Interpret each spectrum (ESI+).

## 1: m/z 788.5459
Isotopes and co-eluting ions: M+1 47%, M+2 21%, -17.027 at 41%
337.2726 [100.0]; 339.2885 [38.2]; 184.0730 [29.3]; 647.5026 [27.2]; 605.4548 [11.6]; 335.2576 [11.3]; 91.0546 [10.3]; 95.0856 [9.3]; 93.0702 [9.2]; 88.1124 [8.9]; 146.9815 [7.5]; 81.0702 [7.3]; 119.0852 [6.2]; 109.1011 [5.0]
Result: Best ion formula, uncertain: C42H79NO10P+. Class: Glycerophospholipids. A better scan would help confirm this. Retention 6.7 min. Collision energy 25.
Peak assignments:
81.0702 = C6H9+
91.0546 = C7H7+
93.0702 = C7H9+
95.0856 = C7H11+
109.1011 = C8H13+
119.0852 = C9H11+
184.0730 = C5H15NO4P+
335.2576 = C21H35O3+
339.2885 = C21H39O3+
647.5026 = C36H72O7P+ (loss of C6H7NO3)

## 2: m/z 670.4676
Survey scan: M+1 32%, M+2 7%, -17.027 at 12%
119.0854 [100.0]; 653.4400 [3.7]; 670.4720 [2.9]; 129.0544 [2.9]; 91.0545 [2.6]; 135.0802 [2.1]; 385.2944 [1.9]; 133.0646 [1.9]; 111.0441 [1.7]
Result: Best ion formula, uncertain: C40H64NO7+. Retention 6.7 min. Collision energy 25.
Peak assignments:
119.0854 = C9H11+
670.4720 = precursor

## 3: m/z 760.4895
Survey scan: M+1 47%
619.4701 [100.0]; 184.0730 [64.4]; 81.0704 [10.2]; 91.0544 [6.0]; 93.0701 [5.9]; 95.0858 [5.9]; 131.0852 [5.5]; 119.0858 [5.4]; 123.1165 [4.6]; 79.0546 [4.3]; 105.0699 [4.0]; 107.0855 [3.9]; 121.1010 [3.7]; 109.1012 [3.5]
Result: Ion formula C43H71NO8P+; adduct and structure open. Retention 6.7 min. Collision energy 25.

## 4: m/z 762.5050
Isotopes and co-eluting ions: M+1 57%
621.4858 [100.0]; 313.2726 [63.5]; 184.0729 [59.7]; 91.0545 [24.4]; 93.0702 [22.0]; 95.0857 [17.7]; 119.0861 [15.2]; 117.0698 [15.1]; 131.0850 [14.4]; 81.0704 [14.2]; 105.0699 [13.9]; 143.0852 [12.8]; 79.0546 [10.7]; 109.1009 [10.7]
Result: Ion formula C43H73NO8P+; adduct and structure open. Class: Glycerophospholipids. Retention 6.7 min. Collision energy 25.
Peak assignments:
79.0546 = C6H7+
81.0704 = C6H9+
91.0545 = C7H7+
93.0702 = C7H9+
95.0857 = C7H11+
105.0699 = C8H9+
109.1009 = C8H13+
117.0698 = C9H9+
119.0861 = C9H11+
131.0850 = C10H11+
143.0852 = C11H11+
184.0729 = C5H15NO4P+

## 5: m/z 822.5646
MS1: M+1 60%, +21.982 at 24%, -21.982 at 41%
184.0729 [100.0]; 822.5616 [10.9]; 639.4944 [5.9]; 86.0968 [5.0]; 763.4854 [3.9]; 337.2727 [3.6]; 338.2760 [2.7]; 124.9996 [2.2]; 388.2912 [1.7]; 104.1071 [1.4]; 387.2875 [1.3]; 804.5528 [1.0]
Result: C46H81NO9P+; most likely C46H80NO9P as [M+H]+. No structure assigned. Class: Glycerophospholipids. Retention 6.7 min. Collision energy 25.
Peak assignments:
86.0968 = C5H12N+
184.0729 = C5H15NO4P+
822.5616 = precursor

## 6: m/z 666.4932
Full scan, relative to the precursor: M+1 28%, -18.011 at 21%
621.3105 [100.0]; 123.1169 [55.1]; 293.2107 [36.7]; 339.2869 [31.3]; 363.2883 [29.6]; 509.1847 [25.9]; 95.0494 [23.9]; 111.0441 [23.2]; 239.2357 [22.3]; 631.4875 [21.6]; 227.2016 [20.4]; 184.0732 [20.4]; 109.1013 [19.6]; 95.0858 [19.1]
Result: Small ions: 123.1169 C9H15+, 111.0441 C6H7O2+, 109.1013 C8H13+, 95.0858 C7H11+, 95.0494 C6H7O+. Retention 6.6 min. Collision energy 25.

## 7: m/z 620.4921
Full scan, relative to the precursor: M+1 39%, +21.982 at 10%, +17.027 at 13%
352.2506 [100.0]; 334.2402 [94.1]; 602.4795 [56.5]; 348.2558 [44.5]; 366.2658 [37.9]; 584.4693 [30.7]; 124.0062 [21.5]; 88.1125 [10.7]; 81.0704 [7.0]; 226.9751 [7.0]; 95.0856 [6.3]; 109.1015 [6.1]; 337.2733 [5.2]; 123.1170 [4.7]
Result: Best ion formula, uncertain: C34H70NO6S+. Class: Fatty Acyls. Retention 6.7 min. Collision energy 25.
Peak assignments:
81.0704 = C6H9+
88.1125 = C5H14N+
95.0856 = C7H11+
109.1015 = C8H13+
123.1170 = C9H15+
124.0062 = C2H6NO3S+
334.2402 = C17H36NO3S+
337.2733 = C21H37O3+
348.2558 = C18H38NO3S+
352.2506 = C17H38NO4S+
584.4693 = C34H66NO4S+ (loss of 2 H2O)
602.4795 = C34H68NO5S+ (loss of H2O)
Chance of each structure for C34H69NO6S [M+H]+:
Sulfobacin A, CC(C)CCCCCCCCCCCC(O)CC(=O)NC(CS(=O)(=O)O)C(O)CCCCCCCCCCCC(C)C (0.30)
CCCCCCCCCCCCCCCC(O)C(=O)NC(CS(=O)(=O)O)C(O)CCCCCCCCCCCCCC (0.18)
something else (0.52)

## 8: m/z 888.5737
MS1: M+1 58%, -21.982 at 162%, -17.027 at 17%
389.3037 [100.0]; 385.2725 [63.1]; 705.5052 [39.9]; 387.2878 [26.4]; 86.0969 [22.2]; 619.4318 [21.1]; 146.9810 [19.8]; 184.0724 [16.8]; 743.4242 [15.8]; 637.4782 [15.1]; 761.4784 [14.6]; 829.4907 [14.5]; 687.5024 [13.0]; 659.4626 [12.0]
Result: Tentatively the lipid PS 42:5 (C48H84NO10P, [M+Na]+). This ion alone may not settle the call. Retention 6.7 min. Collision energy 25.
Peak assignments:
86.0969 = C5H12N+
146.9810 = C2H5NaO4P+
184.0724 = C9H12O4+•
387.2878 = C23H40NaO3+
389.3037 = C23H42NaO3+
743.4242 = C40H65NaO9P+ (loss of C8H19NO)
761.4784 = C43H70O9P+ (loss of C5H14NNaO)

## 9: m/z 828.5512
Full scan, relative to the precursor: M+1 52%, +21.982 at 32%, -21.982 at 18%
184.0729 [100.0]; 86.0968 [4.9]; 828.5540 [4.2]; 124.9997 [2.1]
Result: Likely the lipid PC 40:9 (C48H78NO8P, [M+H]+). Retention 6.6 min. Collision energy 25.
Peak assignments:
86.0968 = C5H12N+
184.0729 = C5H15NO4P+
828.5540 = precursor

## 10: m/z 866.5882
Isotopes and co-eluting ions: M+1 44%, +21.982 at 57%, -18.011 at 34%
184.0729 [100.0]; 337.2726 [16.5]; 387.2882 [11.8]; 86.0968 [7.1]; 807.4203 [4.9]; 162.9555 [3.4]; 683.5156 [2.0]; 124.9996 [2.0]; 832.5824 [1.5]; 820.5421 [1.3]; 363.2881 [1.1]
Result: Tentatively the lipid PC 40:6;O2 (C48H84NO10P, [M+H]+). Retention 6.7 min. Collision energy 25.
Peak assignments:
86.0968 = C5H12N+
184.0729 = C5H15NO4P+

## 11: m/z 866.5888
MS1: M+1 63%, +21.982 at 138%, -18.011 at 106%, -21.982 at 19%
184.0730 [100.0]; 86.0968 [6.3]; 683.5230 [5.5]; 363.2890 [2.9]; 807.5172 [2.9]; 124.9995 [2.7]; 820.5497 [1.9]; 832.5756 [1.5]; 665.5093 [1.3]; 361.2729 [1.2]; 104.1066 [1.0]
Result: Tentatively the lipid PC 40:6;O2 (C48H84NO10P, [M+H]+). Retention 6.6 min. Collision energy 25.
Peak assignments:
86.0968 = C5H12N+
184.0730 = C5H15NO4P+

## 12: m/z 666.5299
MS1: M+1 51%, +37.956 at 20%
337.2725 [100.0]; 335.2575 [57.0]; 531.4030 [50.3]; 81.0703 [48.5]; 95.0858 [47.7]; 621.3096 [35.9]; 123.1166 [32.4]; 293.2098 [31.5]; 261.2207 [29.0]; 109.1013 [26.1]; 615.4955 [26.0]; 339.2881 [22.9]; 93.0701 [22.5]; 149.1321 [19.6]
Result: Small ions: 149.1321 C11H17+, 123.1166 C9H15+, 109.1013 C8H13+, 95.0858 C7H11+, 93.0701 C7H9+, 81.0703 C6H9+. Retention 6.7 min. Collision energy 25.

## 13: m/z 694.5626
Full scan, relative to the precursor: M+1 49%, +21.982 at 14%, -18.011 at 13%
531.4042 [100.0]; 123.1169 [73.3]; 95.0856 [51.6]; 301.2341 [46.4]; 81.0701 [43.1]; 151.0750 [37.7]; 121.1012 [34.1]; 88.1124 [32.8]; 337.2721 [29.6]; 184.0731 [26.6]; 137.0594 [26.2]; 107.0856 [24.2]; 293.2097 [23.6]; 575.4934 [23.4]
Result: Small ions: 123.1169 C9H15+, 121.1012 C9H13+, 107.0856 C8H11+, 95.0856 C7H11+, 88.1124 C5H14N+, 81.0701 C6H9+. Retention 6.7 min. Collision energy 25.

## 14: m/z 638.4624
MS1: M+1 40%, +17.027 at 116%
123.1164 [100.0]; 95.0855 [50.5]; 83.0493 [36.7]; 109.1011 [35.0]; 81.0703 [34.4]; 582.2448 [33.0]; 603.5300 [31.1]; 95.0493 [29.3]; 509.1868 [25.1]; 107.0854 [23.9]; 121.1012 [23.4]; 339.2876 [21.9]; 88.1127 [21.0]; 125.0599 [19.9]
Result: Best ion formula, uncertain: C36H64NO8+. A better scan would help confirm this. Retention 6.6 min. Collision energy 25.
Peak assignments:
81.0703 = C6H9+
83.0493 = C5H7O+
95.0493 = C6H7O+
95.0855 = C7H11+
107.0854 = C8H11+
109.1011 = C8H13+
121.1012 = C9H13+
123.1164 = C9H15+
125.0599 = C7H9O2+

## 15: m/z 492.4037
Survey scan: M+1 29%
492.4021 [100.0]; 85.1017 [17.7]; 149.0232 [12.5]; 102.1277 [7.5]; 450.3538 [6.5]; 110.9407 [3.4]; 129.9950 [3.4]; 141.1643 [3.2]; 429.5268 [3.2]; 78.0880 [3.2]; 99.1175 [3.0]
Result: Small ions: 141.1643 C10H21+, 102.1277 C6H16N+, 99.1175 C7H15+, 85.1017 C6H13+. Retention 6.6 min. Collision energy 25.

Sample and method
Organism or sample type: Mus musculus
Instrument: Thermo Q Exactive Plus Orbitrap
Sample metadata: genotype: wild type; treatment: 24 h fasting, no NAC; material: liver; method: positive mode, reversed phase C18; chromatography: Reversed phase; ACQUITY UPLC CSH C18 (100 x 2.1mm,1.7um)
Data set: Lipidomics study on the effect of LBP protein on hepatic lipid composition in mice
